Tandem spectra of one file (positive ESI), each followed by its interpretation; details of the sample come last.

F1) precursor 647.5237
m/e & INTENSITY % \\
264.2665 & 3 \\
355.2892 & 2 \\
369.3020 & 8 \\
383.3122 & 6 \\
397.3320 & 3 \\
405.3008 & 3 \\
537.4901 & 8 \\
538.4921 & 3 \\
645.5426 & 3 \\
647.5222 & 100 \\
Composition C38H72NaO6+; not identified further. This scan alone may not settle the call. Eluted at 11.5 min.

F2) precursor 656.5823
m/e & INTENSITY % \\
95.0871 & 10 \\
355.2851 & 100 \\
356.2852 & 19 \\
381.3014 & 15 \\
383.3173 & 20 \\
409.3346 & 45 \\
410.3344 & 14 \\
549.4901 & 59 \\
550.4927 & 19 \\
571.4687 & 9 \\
C39H78NO6+; most likely C39H74O6 as [M+NH4]+. No structure assigned. Some main peaks are unassigned, so the spectrum may be mixed. Eluted at 10.7 min.

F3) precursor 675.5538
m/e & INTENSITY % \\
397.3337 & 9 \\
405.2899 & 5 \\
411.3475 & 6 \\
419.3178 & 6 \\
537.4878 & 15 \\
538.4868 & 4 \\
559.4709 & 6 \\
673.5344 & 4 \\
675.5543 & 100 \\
Best ion formula, uncertain: C40H76NaO6+. Eluted at 12.9 min.

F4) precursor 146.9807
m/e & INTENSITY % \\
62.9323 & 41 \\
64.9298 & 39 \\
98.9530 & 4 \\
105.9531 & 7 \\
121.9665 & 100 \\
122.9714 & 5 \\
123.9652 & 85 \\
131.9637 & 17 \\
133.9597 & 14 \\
Likely inorganic or metal-containing ion. Eluted at 10.3 min.

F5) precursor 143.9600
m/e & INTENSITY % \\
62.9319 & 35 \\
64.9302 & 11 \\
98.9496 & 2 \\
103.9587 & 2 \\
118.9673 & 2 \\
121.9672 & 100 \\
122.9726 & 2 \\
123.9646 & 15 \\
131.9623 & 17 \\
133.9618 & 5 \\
Likely inorganic or metal-containing ion. Eluted at 12.1 min.

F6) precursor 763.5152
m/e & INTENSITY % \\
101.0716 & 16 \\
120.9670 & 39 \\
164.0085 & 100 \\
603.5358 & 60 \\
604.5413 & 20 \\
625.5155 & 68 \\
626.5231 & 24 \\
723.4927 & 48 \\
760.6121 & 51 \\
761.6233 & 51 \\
Unassigned. Eluted at 11.8 min.

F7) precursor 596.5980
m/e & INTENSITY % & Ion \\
238.2535 & 29 & C16H32N+ \\
256.2639 & 71 & C16H34NO+ \\
257.2685 & 13 &  \\
274.2757 & 16 &  \\
340.3580 & 37 & C22H46NO+ \\
341.3638 & 9 &  \\
578.5863 & 100 & C38H76NO2+ (H2O lost) \\
579.5901 & 49 &  \\
580.5975 & 11 &  \\
596.5970 & 9 & C38H78NO3+ precursor \\
A weak lead: Cer 38:0;O2, C38H77NO3, [M+H]+. Eluted at 10.8 min.

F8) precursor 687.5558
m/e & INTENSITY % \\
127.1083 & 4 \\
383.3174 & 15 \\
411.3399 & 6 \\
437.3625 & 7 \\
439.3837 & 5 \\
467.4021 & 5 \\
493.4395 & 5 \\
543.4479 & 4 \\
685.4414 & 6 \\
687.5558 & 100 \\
Best ion formula, uncertain: C43H75O6+. Eluted at 12.2 min.

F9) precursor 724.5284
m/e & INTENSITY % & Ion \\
146.9844 & 14 & C4H4O4P+ \\
164.0066 & 12 &  \\
184.0740 & 100 & C5H15NO4P+ \\
279.2677 & 7 & C19H35O+ \\
361.2763 & 23 & C26H35N+• \\
411.3478 & 13 & C25H47O4+ \\
544.5068 & 8 & C36H66NO2+ \\
563.4992 & 9 &  \\
621.5452 & 7 &  \\
668.5018 & 22 & C38H71NO6P+ (C3H4O lost) \\
Best ion formula, uncertain: C41H75NO7P+. Eluted at 9.9 min.

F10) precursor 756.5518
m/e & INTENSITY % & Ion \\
146.9823 & 25 &  \\
184.0729 & 100 & C5H15NO4P+ \\
571.4723 & 13 & C37H63O4+ \\
575.5056 & 28 &  \\
601.5214 & 12 & C39H69O4+ \\
615.5339 & 44 & C40H71O4+ \\
616.5380 & 21 &  \\
695.4612 & 14 &  \\
754.5358 & 16 &  \\
756.5577 & 11 & C42H79NO8P+ precursor \\
Best ion formula, uncertain: C42H79NO8P+. Eluted at 10.4 min.

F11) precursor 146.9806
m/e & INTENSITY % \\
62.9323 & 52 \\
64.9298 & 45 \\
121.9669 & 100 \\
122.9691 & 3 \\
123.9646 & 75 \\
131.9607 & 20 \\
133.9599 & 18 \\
Likely inorganic or metal-containing ion. Eluted at 11.3 min.

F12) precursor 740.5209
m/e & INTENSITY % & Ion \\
164.0081 & 6 &  \\
265.2538 & 11 & C18H33O+ \\
308.2953 & 7 & C20H38NO+ \\
339.2925 & 5 &  \\
577.5207 & 5 & C37H69O4+ \\
599.4993 & 5 &  \\
603.5352 & 100 & C39H71O4+ \\
604.5380 & 26 &  \\
697.4785 & 3 &  \\
740.5198 & 5 & C41H75NO8P+ precursor \\
Best ion formula, uncertain: C41H75NO8P+. This scan alone may not settle the call. Eluted at 11.6 min.

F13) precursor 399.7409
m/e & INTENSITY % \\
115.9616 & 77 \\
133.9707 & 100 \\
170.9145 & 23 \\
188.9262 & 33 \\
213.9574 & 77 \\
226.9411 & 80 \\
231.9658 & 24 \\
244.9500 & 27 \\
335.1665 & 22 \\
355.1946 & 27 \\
Likely inorganic or metal-containing ion. Eluted at 13.2 min.

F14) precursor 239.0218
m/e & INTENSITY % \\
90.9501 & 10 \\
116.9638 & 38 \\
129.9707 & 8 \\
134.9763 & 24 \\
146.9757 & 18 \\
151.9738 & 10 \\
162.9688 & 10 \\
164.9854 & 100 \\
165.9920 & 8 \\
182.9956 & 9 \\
Likely inorganic or metal-containing ion. Eluted at 13.5 min.

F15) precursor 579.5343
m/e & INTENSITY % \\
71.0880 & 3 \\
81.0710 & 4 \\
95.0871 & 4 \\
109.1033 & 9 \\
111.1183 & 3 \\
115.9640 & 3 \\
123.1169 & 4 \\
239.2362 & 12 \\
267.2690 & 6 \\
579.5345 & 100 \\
Best ion formula, uncertain: C37H71O4+. Eluted at 11.4 min.

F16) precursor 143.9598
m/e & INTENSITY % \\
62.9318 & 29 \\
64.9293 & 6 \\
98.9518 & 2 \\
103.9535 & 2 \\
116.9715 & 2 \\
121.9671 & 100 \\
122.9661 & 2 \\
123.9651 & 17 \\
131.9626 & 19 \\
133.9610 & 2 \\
Likely inorganic or metal-containing ion. Eluted at 13.0 min.

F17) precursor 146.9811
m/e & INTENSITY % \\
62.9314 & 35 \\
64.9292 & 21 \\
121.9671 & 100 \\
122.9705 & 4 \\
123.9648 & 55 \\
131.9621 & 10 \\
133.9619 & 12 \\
Likely inorganic or metal-containing ion. Eluted at 10.8 min.

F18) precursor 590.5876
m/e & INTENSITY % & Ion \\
224.2389 & 11 &  \\
236.2376 & 100 & C16H30N+ \\
237.2419 & 17 &  \\
238.2434 & 4 &  \\
250.2537 & 13 & C17H32N+ \\
254.2463 & 19 &  \\
255.2549 & 3 &  \\
264.2716 & 4 &  \\
268.2640 & 4 &  \\
590.5870 & 6 & C39H76NO2+ precursor \\
A weak lead: Cer 39:1;O2, C39H77NO3, [M+H-H2O]+. Another ion of the same compound would help confirm this. Eluted at 10.9 min.

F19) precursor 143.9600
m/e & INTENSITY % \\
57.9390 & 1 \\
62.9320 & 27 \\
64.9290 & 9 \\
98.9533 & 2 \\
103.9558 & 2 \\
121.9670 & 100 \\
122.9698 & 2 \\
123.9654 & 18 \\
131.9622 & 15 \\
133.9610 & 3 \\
Likely inorganic or metal-containing ion. Eluted at 11.6 min.

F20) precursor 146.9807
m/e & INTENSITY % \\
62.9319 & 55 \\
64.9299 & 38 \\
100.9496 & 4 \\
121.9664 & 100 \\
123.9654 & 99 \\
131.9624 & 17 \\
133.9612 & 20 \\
Likely inorganic or metal-containing ion. Eluted at 12.4 min.

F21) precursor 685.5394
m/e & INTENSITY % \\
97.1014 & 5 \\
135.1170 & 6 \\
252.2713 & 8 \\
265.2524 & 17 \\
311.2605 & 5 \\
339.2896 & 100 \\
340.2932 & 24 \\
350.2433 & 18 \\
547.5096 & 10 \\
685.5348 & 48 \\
No annotation. Eluted at 10.5 min.

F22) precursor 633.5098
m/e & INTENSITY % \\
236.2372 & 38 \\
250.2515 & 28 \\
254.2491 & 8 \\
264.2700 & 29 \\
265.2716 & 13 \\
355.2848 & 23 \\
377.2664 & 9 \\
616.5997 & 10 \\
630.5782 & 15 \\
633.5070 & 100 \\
Best ion formula, uncertain: C39H69O6+. Another ion of the same compound would help confirm this. Eluted at 10.9 min.

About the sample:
Instrument: maXis
Study design: Untargeted LC-MS/MS metabolomics of non-fermented liquid foods and beverages such as sauces, juices, milks and sodas, from the Global FoodOmics project. Samples are ethanol extracts of diverse food items, with blanks and a standard mix as controls.
Method: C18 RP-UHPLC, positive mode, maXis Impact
Run type: blank
Dataset: GFOP - Food - Plate8 normalLQ
Repository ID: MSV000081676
